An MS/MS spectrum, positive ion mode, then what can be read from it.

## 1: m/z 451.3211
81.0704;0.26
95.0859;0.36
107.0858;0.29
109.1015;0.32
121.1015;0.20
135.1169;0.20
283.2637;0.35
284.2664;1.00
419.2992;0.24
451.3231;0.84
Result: The ion is C30H43O3+. This scan alone may not settle the call. (p = 0.94). Eluted at 690 s.
Fragment ions: 81.0704: C6H9+ | 95.0859: C7H11+ | 107.0858: C8H11+ | 109.1015: C8H13+ | 135.1169: C10H15+ | 283.2637: C18H35O2+ (loss of C12H8O) | 451.3231: C30H43O3+ precursor

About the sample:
Source given for the study: environmental samples
Mass spectrometer: Q Exactive
Preparation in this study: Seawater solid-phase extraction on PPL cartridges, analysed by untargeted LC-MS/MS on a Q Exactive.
Extract: PPL solid-phase extraction
Material: coastal sea water DOM
Project: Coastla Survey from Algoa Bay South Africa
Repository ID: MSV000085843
